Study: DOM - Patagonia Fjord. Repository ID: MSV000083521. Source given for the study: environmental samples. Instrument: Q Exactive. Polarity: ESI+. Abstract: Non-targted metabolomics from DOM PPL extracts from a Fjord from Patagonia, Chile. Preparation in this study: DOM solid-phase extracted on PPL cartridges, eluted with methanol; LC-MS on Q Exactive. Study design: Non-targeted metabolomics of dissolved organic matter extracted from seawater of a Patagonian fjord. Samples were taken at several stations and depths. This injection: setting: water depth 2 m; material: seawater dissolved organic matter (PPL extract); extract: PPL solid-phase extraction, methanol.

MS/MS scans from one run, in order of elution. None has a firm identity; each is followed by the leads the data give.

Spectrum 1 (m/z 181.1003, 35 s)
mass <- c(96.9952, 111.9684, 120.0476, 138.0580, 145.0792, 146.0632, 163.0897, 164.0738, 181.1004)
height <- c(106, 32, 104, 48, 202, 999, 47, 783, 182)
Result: Mass differences fit NH3 to 164.0738, H2O + NH3 to 146.0632, 2 H2O to 145.0792. Ion C6H17N2O2S+, likely [M+H]+ of C6H16N2O2S; structure open.

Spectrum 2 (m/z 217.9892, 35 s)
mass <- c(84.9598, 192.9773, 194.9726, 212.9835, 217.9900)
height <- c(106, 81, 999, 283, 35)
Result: Reads as inorganic or metal-containing ion.

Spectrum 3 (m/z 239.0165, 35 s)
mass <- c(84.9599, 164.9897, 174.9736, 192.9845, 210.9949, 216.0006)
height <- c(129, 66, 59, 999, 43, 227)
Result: Probably not a sample metabolite as such: calcium adduct ion, CaC8H11N2O2S+.

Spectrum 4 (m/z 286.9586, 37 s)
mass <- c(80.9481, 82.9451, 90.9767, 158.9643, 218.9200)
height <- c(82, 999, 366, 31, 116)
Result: Reads as inorganic or metal-containing ion.

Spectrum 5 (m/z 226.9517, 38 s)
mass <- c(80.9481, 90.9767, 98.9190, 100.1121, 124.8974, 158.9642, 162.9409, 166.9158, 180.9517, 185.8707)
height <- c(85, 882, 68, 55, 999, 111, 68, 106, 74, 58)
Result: Reads as inorganic or metal-containing ion.

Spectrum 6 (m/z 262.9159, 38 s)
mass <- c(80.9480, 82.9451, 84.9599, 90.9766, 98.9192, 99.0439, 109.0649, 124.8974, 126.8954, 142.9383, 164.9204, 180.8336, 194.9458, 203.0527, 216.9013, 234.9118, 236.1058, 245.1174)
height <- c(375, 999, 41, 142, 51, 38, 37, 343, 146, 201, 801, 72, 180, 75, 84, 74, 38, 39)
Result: Reads as inorganic or metal-containing ion.

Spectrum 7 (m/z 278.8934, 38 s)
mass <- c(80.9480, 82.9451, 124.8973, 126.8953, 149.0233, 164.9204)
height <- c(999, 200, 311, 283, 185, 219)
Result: Reads as inorganic or metal-containing ion.

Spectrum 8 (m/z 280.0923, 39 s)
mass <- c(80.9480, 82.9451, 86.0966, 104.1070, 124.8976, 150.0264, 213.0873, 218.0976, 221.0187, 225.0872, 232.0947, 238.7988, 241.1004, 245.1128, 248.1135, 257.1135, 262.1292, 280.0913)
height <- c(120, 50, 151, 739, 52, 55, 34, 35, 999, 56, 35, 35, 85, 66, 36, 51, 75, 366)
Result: Mass differences fit C3H9N to 221.0187. Tentatively Glycero-3-phosphocholine, C[N+](C)(C)CCOP(=O)([O-])OCC(O)CO (C8H20NO6P, [M+Na]+). Class: Glycerophospholipids.
Ranked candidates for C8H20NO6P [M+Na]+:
Glycero-3-phosphocholine, C[N+](C)(C)CCOP(=O)([O-])OCC(O)CO, p=0.60
beta-glycerylphosphocholine, C[N+](C)(C)CCOP(=O)([O-])OC(CO)CO, p=0.04
other, p=0.36

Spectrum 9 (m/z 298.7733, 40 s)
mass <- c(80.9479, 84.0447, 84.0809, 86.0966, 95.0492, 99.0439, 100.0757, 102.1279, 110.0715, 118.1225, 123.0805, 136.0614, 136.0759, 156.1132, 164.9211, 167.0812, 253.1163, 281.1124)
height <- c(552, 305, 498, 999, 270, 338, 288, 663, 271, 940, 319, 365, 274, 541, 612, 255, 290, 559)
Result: Fragments with one fitting formula: 95.0492 C6H7O+, 86.0966 C5H12N+, 84.0809 C5H10N+, 84.0447 C4H6NO+. No formula scored well. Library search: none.

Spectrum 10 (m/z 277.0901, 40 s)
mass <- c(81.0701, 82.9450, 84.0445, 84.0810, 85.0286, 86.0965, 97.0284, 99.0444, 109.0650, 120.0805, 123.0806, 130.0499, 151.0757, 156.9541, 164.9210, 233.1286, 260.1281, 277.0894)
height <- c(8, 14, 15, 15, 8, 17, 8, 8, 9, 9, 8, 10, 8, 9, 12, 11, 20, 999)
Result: Fragments with one fitting formula: 130.0499 C5H8NO3+, 109.0650 C7H9O+, 86.0965 C5H12N+, 84.0810 C5H10N+, 84.0445 C4H6NO+. No formula scored well. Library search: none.

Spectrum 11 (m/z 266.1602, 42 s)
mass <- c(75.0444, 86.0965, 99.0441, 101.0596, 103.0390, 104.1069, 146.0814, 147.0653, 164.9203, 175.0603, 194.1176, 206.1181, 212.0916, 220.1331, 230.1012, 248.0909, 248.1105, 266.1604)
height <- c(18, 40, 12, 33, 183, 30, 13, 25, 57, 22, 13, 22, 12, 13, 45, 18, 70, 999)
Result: Mass differences fit C6H10O5 to 104.1069, C6H12O6 to 86.0965. Fragments with one fitting formula: 147.0653 C6H11O4+, 104.1069 C5H14NO+, 103.0390 C4H7O3+, 101.0596 C5H9O2+, 86.0965 C5H12N+. No formula scored well. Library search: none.

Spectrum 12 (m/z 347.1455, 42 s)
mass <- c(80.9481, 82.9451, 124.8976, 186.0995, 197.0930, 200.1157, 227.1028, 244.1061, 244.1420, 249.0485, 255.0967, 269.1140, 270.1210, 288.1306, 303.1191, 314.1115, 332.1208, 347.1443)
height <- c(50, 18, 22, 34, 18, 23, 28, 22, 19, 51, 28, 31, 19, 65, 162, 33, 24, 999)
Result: Tentatively Porphyra-334, COC1=C(NC(C(=O)O)C(C)O)CC(O)(CO)CC1=NCC(=O)O or a related isomer (C14H22N2O8, [M+H]+). Class: Carboxylic acids and derivatives.
Ranked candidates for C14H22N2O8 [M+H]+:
Porphyra-334, COC1=C(NC(C(=O)O)C(C)O)CC(O)(CO)CC1=NCC(=O)O, p=0.30
other, p=0.70

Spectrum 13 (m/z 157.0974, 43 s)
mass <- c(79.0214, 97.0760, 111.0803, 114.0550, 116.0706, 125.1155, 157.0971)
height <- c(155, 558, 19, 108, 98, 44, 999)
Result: Mass differences fit C2H4O2 to 97.0760. Ion C7H13N2O2+, likely [M+H]+ of C7H12N2O2; structure open.
Ranked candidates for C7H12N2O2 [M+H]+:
methyl 2-methyl-1,4,5,6-tetrahydropyrimidine-6-carboxylate, COC(=O)C1CCN=C(C)N1, p=0.19
other, p=0.81

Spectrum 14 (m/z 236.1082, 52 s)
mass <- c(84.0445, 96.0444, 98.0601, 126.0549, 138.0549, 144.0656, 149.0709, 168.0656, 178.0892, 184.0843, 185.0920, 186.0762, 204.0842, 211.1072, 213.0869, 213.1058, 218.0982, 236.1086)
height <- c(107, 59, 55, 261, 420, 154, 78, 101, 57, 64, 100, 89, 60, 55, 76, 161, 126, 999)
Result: Mass differences fit H2O to 218.0982. Fragments with one fitting formula: 144.0656 C6H10NO3+, 98.0601 C5H8NO+, 84.0445 C4H6NO+. No formula scored well. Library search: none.

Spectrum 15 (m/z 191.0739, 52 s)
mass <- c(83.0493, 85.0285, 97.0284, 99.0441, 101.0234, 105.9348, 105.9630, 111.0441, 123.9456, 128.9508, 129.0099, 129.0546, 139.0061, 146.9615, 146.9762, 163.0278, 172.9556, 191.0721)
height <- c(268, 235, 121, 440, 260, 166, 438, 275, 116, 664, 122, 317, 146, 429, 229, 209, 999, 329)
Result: Fragments with one fitting formula: 129.0546 C6H9O3+, 101.0234 C4H5O3+, 99.0441 C5H7O2+, 85.0285 C4H5O2+, 83.0493 C5H7O+. No formula scored well. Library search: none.

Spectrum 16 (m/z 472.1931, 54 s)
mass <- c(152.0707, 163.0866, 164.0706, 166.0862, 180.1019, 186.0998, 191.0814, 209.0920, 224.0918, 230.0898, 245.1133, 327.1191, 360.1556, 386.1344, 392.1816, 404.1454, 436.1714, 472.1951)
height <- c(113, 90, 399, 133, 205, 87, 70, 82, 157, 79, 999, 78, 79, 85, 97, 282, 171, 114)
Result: Mass differences fit 2 H2O to 436.1714. Fragments with one fitting formula: 166.0862 C9H12NO2+, 152.0707 C8H10NO2+. Candidate ion formulas, none certain: C20H30N3O10+ (score 0.81, explains 100%). Top candidate: [M+H]+ of C20H29N3O10. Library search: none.

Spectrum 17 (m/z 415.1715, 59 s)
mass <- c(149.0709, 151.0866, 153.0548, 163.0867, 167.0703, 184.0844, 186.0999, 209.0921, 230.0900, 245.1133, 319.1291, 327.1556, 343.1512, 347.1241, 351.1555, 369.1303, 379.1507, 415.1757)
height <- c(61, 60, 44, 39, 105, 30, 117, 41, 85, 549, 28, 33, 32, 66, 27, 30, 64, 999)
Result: Mass differences fit 2 H2O to 379.1507. Fragments with one fitting formula: 167.0703 C9H11O3+, 153.0548 C8H9O3+, 151.0866 C8H11N2O+. Candidate ion formulas, none certain: C18H27N2O9+ (score 0.65, explains 93%). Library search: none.

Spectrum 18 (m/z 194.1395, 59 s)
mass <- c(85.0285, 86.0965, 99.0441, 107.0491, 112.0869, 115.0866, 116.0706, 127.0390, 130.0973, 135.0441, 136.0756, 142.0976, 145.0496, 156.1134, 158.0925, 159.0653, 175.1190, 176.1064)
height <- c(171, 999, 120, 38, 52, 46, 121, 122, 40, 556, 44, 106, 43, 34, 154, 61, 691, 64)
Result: Fragments with one fitting formula: 112.0869 C5H10N3+, 86.0965 C5H12N+. No formula scored well. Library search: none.

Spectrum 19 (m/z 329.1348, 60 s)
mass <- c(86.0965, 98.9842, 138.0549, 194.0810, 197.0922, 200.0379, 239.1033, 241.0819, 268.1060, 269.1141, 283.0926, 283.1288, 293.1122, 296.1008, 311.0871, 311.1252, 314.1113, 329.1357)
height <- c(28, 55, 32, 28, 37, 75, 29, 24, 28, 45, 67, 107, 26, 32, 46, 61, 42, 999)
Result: Mass differences fit CH2O2 to 283.1288, C2H6O to 283.0926, C2H4O2 to 269.1141, C5H8O4 to 197.0922. Best ion formula, uncertain: C14H21N2O7+.
Ranked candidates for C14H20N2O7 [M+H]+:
CC=C(NC1=C(OC)C(=NCC(=O)O)CC(O)(CO)C1)C(=O)O, p=0.15
CC=C(N=C1CC(O)(CO)CC(NCC(=O)O)=C1OC)C(=O)O, p=0.05
other, p=0.80

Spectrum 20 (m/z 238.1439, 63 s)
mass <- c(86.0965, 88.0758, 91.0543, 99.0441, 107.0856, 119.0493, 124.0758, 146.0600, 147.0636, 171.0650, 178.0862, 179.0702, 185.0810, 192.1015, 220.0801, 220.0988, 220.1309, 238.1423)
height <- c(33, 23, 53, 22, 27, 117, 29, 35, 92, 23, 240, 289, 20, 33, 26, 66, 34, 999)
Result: Mass differences fit C2H6O to 192.1015, C3H9N to 179.0702. Fragments with one fitting formula: 124.0758 C7H10NO+, 107.0856 C8H11+, 91.0543 C7H7+, 88.0758 C4H10NO+, 86.0965 C5H12N+. Candidate ion formulas, none certain: C13H20NO3+ (score 0.84, explains 68%). Top candidate: [M+H]+ of C13H19NO3. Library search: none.

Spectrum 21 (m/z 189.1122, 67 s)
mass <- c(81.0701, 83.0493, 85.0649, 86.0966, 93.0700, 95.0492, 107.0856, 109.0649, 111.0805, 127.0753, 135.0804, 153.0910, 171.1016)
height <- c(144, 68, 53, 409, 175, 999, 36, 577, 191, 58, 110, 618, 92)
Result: Mass differences fit 2 H2O to 153.0910, 3 H2O to 135.0804. Fragments with one fitting formula: 171.1016 C9H15O3+, 111.0805 C7H11O+, 86.0966 C5H12N+, 83.0493 C5H7O+, 81.0701 C6H9+. No formula scored well. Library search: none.

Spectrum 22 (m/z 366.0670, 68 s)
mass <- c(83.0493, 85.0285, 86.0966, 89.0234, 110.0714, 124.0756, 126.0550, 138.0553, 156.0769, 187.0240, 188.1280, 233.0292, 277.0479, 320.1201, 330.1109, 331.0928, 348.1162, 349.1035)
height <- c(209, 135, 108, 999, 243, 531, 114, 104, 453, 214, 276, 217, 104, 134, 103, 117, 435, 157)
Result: Fragments with one fitting formula: 156.0769 C6H10N3O2+, 124.0756 C7H10NO+, 110.0714 C5H8N3+, 89.0234 C3H5O3+, 83.0493 C5H7O+. No formula scored well. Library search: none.

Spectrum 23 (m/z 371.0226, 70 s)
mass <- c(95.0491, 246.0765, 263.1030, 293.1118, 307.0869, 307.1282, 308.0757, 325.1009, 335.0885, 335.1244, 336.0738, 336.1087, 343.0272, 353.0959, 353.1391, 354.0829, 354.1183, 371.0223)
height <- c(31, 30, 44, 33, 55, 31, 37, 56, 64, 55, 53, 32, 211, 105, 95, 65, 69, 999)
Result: Mass differences fit CO to 343.0272. Fragments with one fitting formula: 95.0491 C6H7O+. No formula scored well. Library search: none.

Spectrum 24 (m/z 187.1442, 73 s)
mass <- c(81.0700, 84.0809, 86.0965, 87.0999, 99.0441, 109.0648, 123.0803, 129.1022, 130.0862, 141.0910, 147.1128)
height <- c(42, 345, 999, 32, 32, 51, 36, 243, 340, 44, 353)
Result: Ion C9H19N2O2+, likely [M+H]+ of C9H18N2O2; structure open.

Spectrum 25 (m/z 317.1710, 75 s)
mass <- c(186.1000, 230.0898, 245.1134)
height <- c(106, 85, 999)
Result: Ion C14H25N2O6+, likely [M+H]+ of C14H24N2O6; structure open. Class: Carboxylic acids and derivatives.
